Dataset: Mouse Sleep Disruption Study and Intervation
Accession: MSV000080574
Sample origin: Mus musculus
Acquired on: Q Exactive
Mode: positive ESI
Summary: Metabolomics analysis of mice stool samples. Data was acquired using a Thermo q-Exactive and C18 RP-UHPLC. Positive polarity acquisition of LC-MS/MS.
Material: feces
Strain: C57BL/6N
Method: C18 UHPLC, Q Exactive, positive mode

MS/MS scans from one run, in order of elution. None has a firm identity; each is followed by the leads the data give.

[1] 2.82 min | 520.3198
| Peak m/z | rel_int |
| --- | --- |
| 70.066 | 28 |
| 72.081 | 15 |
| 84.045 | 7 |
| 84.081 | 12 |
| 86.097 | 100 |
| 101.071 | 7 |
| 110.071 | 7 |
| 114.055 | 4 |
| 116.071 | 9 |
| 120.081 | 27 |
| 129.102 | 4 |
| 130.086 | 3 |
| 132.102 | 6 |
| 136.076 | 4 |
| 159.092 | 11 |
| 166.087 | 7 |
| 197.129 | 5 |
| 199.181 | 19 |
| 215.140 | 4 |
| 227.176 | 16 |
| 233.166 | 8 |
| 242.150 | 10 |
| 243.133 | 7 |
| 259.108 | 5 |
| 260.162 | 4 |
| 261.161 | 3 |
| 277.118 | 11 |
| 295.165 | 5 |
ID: Small ions: 159.092 C10H11N2+, 116.071 C5H10NO2+, 101.071 C4H9N2O+, 86.097 C5H12N+, 84.081 C5H10N+, 84.045 C4H6NO+, 72.081 C4H10N+, 70.066 C4H8N+. Ranked ion formulas (unconfirmed): C28H46N3O4S+ 0.09.

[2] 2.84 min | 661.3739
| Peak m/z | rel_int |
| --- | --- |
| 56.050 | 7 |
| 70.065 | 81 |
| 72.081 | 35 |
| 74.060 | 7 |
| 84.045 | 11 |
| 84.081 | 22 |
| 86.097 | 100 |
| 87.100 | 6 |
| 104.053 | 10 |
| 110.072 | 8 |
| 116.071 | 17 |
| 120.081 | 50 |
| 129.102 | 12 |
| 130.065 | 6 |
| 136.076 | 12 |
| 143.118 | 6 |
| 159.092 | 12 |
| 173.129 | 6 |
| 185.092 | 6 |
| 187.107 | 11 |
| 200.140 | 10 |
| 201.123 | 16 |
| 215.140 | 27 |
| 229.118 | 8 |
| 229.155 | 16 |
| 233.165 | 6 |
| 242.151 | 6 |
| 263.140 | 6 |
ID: Small ions: 173.129 C8H17N2O2+, 159.092 C10H11N2+, 136.076 C8H10NO+, 130.065 C9H8N+, 116.071 C5H10NO2+, 86.097 C5H12N+, 84.081 C5H10N+, 84.045 C4H6NO+, 74.060 C3H8NO+, 72.081 C4H10N+, 70.065 C4H8N+, 56.050 C3H6N+.

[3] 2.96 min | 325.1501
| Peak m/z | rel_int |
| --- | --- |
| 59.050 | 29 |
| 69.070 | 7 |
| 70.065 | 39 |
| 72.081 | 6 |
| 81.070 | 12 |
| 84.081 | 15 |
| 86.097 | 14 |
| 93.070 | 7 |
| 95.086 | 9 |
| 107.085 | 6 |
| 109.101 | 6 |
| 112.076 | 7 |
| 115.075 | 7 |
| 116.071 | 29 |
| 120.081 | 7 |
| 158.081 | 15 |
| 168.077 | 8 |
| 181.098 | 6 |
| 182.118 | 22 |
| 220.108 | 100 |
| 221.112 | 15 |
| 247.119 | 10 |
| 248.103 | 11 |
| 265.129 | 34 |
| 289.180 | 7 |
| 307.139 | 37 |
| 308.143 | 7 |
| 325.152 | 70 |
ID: Losses from the precursor: H2O to 307.139, C2H4O2 to 265.129. Ranked ion formulas (unconfirmed): C14H21N4O5+ 0.78. If right, neutral C14H20N4O5, [M+H]+. Assuming C14H21N4O5+: peaks explained: 307.139 C14H19N4O4+, 265.129 C12H17N4O3+, 248.103 C12H14N3O3+, 247.119 C12H15N4O2+, 220.108 C11H14N3O2+, 182.118 C10H16NO2+, 181.098 C9H13N2O2+, 168.077 C7H10N3O2+, 158.081 C7H12NO3+, 116.071 C5H10NO2+, 115.075 C6H11O2+, 112.076 C6H10NO+, 109.101 C8H13+, 107.085 C8H11+, 95.086 C7H11+, 93.070 C7H9+, 86.097 C5H12N+, 84.081 C5H10N+, 81.070 C6H9+, 72.081 C4H10N+, 70.065 C4H8N+, 69.070 C5H9+, 59.050 C3H7O+.

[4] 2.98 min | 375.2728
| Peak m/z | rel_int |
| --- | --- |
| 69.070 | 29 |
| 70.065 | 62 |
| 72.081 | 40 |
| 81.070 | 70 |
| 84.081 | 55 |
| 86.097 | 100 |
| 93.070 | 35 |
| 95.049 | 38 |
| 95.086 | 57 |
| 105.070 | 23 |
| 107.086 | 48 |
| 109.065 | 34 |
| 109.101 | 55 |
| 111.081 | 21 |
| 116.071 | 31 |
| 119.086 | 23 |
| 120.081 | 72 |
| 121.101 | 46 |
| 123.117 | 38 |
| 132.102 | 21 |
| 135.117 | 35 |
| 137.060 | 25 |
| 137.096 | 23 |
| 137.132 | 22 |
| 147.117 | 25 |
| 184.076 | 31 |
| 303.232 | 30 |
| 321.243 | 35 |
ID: Losses from the precursor: 3 H2O to 321.243. Small ions: 147.117 C11H15+, 137.132 C10H17+, 137.096 C9H13O+, 135.117 C10H15+, 123.117 C9H15+, 121.101 C9H13+, 119.086 C9H11+, 116.071 C5H10NO2+, 111.081 C7H11O+, 109.101 C8H13+, 109.065 C7H9O+, 107.086 C8H11+, 105.070 C8H9+, 95.086 C7H11+, 95.049 C6H7O+, 93.070 C7H9+, 86.097 C5H12N+, 84.081 C5H10N+, 81.070 C6H9+, 72.081 C4H10N+, 70.065 C4H8N+, 69.070 C5H9+.

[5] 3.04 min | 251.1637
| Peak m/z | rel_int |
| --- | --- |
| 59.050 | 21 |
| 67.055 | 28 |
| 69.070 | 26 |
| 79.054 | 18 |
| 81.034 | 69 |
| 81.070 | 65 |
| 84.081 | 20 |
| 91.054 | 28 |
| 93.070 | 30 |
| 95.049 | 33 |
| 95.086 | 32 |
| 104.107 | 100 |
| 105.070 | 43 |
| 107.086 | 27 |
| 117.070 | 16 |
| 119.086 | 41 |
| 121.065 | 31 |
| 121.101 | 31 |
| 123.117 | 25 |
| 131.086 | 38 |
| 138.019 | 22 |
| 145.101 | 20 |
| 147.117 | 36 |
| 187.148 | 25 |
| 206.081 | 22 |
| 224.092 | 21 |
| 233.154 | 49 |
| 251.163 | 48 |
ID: Losses from the precursor: H2O to 233.154, CH2O2 + H2O to 187.148. Small ions: 147.117 C11H15+, 145.101 C11H13+, 131.086 C10H11+, 123.117 C9H15+, 121.101 C9H13+, 121.065 C8H9O+, 119.086 C9H11+, 117.070 C9H9+, 107.086 C8H11+, 105.070 C8H9+, 104.107 C5H14NO+, 95.086 C7H11+, 95.049 C6H7O+, 93.070 C7H9+, 91.054 C7H7+, 84.081 C5H10N+, 81.070 C6H9+, 81.034 C5H5O+, 79.054 C6H7+, 69.070 C5H9+, 67.055 C5H7+, 59.050 C3H7O+.

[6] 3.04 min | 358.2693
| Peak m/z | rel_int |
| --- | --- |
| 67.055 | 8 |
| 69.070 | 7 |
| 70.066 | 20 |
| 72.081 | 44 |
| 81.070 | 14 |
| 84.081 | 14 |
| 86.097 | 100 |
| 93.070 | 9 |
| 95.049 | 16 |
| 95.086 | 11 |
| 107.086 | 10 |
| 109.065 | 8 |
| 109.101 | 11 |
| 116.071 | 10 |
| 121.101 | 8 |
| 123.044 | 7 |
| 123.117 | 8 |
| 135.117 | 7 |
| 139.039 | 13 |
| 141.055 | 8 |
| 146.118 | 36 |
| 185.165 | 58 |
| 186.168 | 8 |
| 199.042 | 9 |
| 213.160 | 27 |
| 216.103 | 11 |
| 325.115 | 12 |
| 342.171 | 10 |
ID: Small ions: 139.039 C7H7O3+, 135.117 C10H15+, 123.117 C9H15+, 121.101 C9H13+, 116.071 C5H10NO2+, 109.101 C8H13+, 109.065 C7H9O+, 107.086 C8H11+, 95.086 C7H11+, 95.049 C6H7O+, 93.070 C7H9+, 86.097 C5H12N+, 84.081 C5H10N+, 81.070 C6H9+, 72.081 C4H10N+, 70.066 C4H8N+, 69.070 C5H9+, 67.055 C5H7+. Ranked ion formulas (unconfirmed): C18H36N3O4+ 0.30.

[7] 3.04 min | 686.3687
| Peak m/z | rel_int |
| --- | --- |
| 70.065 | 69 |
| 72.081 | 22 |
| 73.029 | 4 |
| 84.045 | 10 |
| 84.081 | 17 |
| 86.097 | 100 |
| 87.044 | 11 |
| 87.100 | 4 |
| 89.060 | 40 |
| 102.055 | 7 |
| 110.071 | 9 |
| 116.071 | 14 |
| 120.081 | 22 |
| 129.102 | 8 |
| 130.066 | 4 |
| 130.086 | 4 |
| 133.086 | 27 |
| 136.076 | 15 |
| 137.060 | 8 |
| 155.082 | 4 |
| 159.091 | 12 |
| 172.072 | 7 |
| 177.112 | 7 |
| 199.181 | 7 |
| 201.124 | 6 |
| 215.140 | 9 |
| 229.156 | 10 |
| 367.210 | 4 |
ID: Small ions: 159.091 C10H11N2+, 136.076 C8H10NO+, 116.071 C5H10NO2+, 102.055 C4H8NO2+, 89.060 C4H9O2+, 87.044 C4H7O2+, 86.097 C5H12N+, 84.081 C5H10N+, 84.045 C4H6NO+, 72.081 C4H10N+, 70.065 C4H8N+.

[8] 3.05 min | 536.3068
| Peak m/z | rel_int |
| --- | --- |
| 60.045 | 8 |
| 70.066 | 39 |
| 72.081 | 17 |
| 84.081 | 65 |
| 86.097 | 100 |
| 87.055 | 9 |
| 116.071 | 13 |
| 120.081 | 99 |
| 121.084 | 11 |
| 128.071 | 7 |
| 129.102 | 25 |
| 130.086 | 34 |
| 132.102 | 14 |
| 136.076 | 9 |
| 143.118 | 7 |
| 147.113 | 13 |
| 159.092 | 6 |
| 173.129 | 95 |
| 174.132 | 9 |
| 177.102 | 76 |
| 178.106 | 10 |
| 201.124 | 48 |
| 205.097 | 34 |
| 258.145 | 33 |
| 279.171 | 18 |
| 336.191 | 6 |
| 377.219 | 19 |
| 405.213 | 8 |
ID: Tentative composition C26H42N5O7+. This ion alone may not settle the call. Estimated probability 0.84.
Assigned peaks: 60.045: C2H6NO+; 70.066: C4H8N+; 72.081: C4H10N+; 84.081: C5H10N+; 86.097: C5H12N+; 87.055: C3H7N2O+; 116.071: C5H10NO2+; 128.071: C6H10NO2+; 129.102: C6H13N2O+; 132.102: C6H14NO2+; 136.076: C8H10NO+; 143.118: C7H15N2O+; 147.113: C6H15N2O2+; 159.092: C10H11N2+; 173.129: C8H17N2O2+; 177.102: C10H13N2O+; 201.124: C9H17N2O3+; 205.097: C11H13N2O2+; 258.145: C11H20N3O4+; 279.171: C15H23N2O3+; 336.191: C17H26N3O4+; 377.219: C19H29N4O4+ (loss of C7H13NO3); 405.213: C20H29N4O5+ (loss of C6H13NO2)

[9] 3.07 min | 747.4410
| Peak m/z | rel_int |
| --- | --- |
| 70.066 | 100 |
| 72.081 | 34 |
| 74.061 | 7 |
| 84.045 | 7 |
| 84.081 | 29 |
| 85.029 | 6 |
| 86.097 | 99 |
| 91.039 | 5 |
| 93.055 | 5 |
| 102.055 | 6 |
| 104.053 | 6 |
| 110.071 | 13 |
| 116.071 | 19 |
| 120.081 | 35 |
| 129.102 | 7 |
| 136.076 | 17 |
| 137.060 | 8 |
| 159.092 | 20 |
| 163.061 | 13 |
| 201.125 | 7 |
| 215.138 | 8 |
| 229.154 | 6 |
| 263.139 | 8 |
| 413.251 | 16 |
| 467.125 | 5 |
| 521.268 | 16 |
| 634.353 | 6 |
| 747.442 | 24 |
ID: C34H60N8NaO9+; most likely C34H60N8O9 as [M+Na]+. No structure assigned. This ion alone may not settle the call. Estimated probability 0.81.
Assigned peaks: 70.066: C4H8N+; 72.081: C4H10N+; 74.061: C3H8NO+; 84.045: C4H6NO+; 84.081: C5H10N+; 85.029: C4H5O2+; 86.097: C5H12N+; 91.039: C3H7O3+; 93.055: C3H9O3+; 102.055: C4H8NO2+; 110.071: C5H8N3+; 116.071: C5H10NO2+; 129.102: C6H13N2O+; 136.076: C8H10NO+; 137.060: C8H9O2+; 159.092: C10H11N2+; 229.154: C11H21N2O3+; 467.125: C14H20N8NaO9+; 634.353: C28H49N7NaO8+ (loss of C6H11NO); 747.442: C34H60N8NaO9+ (precursor)

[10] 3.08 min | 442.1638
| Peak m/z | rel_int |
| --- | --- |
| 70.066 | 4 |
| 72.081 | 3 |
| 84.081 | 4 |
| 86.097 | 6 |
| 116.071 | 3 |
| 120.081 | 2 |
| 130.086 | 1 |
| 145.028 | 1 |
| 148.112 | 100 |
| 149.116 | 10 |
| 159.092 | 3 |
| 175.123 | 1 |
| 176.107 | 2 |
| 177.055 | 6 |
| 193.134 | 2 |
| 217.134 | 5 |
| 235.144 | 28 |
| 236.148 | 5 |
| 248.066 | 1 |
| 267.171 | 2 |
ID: Small ions: 148.112 C10H14N+, 86.097 C5H12N+. Ranked ion formulas (unconfirmed): C19H28N3O7S+ 0.33.

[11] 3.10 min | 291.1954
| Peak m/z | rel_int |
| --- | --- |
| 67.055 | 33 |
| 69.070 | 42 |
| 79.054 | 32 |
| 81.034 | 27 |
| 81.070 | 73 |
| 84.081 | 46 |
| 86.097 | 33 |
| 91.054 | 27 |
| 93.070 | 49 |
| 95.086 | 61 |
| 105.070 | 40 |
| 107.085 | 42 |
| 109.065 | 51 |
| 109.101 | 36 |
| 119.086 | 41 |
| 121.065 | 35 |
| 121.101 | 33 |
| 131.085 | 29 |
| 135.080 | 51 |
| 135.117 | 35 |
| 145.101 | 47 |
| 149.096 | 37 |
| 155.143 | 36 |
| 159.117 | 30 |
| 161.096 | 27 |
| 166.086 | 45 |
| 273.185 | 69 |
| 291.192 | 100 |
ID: Losses from the precursor: H2O to 273.185. Small ions: 159.117 C12H15+, 155.143 C10H19O+, 149.096 C10H13O+, 145.101 C11H13+, 135.117 C10H15+, 131.085 C10H11+, 121.101 C9H13+, 121.065 C8H9O+, 119.086 C9H11+, 109.101 C8H13+, 107.085 C8H11+, 105.070 C8H9+, 95.086 C7H11+, 93.070 C7H9+, 91.054 C7H7+, 86.097 C5H12N+, 84.081 C5H10N+, 81.070 C6H9+, 81.034 C5H5O+, 79.054 C6H7+, 69.070 C5H9+, 67.055 C5H7+.

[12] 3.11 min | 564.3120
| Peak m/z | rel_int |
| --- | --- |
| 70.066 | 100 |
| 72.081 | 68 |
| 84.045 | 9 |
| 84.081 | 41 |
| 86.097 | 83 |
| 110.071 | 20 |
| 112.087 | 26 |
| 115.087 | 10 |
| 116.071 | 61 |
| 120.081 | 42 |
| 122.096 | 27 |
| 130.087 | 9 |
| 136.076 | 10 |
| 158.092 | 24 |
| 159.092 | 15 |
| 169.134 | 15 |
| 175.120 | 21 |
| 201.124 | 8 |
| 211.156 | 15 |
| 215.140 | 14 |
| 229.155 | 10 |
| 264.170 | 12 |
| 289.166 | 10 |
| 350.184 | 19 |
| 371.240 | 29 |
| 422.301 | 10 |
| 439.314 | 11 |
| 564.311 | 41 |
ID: Small ions: 159.092 C10H11N2+, 158.092 C6H12N3O2+, 122.096 C8H12N+, 116.071 C5H10NO2+, 115.087 C5H11N2O+, 112.087 C5H10N3+, 86.097 C5H12N+, 84.081 C5H10N+, 84.045 C4H6NO+, 72.081 C4H10N+, 70.066 C4H8N+.

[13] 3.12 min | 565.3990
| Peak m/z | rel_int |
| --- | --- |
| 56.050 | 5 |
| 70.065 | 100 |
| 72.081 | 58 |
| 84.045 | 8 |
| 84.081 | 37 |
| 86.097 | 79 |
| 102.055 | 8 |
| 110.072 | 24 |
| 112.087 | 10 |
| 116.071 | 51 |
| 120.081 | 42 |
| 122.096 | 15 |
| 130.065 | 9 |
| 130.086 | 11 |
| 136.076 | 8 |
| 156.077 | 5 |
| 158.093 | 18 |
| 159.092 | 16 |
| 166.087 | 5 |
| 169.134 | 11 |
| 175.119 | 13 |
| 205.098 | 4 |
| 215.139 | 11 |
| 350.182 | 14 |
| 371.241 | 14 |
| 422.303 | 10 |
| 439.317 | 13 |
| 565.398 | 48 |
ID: Small ions: 159.092 C10H11N2+, 136.076 C8H10NO+, 130.065 C9H8N+, 122.096 C8H12N+, 116.071 C5H10NO2+, 112.087 C5H10N3+, 102.055 C4H8NO2+, 86.097 C5H12N+, 84.081 C5H10N+, 84.045 C4H6NO+, 72.081 C4H10N+, 70.065 C4H8N+.

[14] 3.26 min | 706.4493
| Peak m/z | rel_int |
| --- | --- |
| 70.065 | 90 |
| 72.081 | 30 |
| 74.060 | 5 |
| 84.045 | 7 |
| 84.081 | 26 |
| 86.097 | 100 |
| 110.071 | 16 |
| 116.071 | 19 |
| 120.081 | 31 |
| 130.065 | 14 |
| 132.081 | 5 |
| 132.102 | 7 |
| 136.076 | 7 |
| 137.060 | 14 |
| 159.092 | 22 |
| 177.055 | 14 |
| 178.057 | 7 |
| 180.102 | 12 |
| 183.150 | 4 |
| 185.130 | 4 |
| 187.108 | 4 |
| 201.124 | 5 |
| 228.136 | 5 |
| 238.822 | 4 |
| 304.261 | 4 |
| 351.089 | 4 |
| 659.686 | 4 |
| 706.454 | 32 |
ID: Small ions: 159.092 C10H11N2+, 136.076 C8H10NO+, 130.065 C9H8N+, 116.071 C5H10NO2+, 86.097 C5H12N+, 84.081 C5H10N+, 84.045 C4H6NO+, 72.081 C4H10N+, 70.065 C4H8N+.

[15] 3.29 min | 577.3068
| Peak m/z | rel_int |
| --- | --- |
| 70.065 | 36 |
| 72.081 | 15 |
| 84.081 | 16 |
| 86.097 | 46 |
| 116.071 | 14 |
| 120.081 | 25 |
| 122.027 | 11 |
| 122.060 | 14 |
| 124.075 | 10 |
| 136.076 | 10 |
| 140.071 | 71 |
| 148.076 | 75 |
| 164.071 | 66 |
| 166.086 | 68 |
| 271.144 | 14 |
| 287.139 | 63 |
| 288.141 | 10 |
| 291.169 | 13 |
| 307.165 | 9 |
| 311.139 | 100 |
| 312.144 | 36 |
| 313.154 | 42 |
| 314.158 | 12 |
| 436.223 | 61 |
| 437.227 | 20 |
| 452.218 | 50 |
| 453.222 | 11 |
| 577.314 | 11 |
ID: Small ions: 136.076 C8H10NO+, 116.071 C5H10NO2+, 86.097 C5H12N+, 84.081 C5H10N+, 72.081 C4H10N+, 70.065 C4H8N+.

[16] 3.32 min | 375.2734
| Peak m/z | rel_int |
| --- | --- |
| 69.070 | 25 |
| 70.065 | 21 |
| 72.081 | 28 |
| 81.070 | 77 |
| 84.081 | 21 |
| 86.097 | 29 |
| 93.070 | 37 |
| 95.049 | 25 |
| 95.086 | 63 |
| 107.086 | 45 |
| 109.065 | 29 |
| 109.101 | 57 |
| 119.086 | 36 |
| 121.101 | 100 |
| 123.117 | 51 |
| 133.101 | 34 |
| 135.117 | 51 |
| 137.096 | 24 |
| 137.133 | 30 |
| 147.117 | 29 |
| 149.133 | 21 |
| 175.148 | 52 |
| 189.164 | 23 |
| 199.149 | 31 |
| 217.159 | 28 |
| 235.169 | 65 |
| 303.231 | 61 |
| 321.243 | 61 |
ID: Losses from the precursor: 3 H2O to 321.243. Small ions: 149.133 C11H17+, 147.117 C11H15+, 137.133 C10H17+, 135.117 C10H15+, 133.101 C10H13+, 123.117 C9H15+, 121.101 C9H13+, 119.086 C9H11+, 109.101 C8H13+, 107.086 C8H11+, 95.086 C7H11+, 95.049 C6H7O+, 93.070 C7H9+, 86.097 C5H12N+, 84.081 C5H10N+, 81.070 C6H9+, 72.081 C4H10N+, 70.065 C4H8N+, 69.070 C5H9+.

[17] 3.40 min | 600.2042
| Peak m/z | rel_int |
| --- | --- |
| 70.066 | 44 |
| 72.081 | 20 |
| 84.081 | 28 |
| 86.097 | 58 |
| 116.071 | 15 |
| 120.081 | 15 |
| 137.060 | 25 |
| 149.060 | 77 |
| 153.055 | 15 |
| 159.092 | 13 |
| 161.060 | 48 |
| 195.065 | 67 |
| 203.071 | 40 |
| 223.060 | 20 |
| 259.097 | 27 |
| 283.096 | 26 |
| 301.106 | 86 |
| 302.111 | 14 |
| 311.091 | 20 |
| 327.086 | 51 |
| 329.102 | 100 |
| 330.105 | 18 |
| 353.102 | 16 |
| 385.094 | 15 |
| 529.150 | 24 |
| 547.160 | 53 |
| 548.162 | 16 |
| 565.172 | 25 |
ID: Tentative composition C30H34NO12+. Estimated probability 0.88.
Assigned peaks: 137.060: C8H9O2+; 149.060: C9H9O2+; 153.055: C8H9O3+; 161.060: C10H9O2+; 195.065: C10H11O4+; 203.071: C12H11O3+; 223.060: C11H11O5+; 259.097: C15H15O4+; 283.096: C17H15O4+; 301.106: C17H17O5+; 311.091: C18H15O5+; 327.086: C18H15O6+; 329.102: C18H17O6+; 353.102: C20H17O6+; 385.094: C20H17O8+; 529.150: C30H25O9+ (loss of H9NO3); 547.160: C30H27O10+ (loss of 2 H2O + NH3); 565.172: C30H29O11+ (loss of H2O + NH3)

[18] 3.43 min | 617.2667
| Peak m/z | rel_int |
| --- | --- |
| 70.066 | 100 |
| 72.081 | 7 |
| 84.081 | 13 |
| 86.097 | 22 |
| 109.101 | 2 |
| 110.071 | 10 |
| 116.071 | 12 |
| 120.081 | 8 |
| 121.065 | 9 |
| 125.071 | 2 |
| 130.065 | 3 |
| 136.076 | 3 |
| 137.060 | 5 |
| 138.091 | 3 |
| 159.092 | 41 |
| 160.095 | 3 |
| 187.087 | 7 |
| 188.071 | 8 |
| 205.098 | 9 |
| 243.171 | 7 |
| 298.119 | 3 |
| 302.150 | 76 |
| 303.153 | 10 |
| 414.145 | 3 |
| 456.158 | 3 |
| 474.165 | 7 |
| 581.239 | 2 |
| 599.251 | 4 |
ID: Small ions: 159.092 C10H11N2+, 121.065 C8H9O+, 116.071 C5H10NO2+, 86.097 C5H12N+, 84.081 C5H10N+, 72.081 C4H10N+, 70.066 C4H8N+.

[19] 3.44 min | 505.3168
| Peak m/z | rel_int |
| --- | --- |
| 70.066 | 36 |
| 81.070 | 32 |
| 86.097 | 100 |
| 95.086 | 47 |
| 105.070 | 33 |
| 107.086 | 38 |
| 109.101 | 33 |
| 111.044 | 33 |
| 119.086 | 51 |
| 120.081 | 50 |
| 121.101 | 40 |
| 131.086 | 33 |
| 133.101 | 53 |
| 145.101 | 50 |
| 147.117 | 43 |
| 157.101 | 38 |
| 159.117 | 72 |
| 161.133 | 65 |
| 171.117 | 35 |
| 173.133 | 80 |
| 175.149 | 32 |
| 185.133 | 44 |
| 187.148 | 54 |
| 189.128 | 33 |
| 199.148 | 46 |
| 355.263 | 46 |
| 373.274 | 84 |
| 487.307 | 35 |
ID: Losses from the precursor: H2O to 487.307, C5H8O4 to 373.274. Small ions: 173.133 C13H17+, 171.117 C13H15+, 161.133 C12H17+, 159.117 C12H15+, 157.101 C12H13+, 147.117 C11H15+, 145.101 C11H13+, 133.101 C10H13+, 131.086 C10H11+, 121.101 C9H13+, 119.086 C9H11+, 111.044 C6H7O2+, 109.101 C8H13+, 107.086 C8H11+, 105.070 C8H9+, 95.086 C7H11+, 86.097 C5H12N+, 81.070 C6H9+, 70.066 C4H8N+. Ranked ion formulas (unconfirmed): C30H41N4O3+ 0.34.
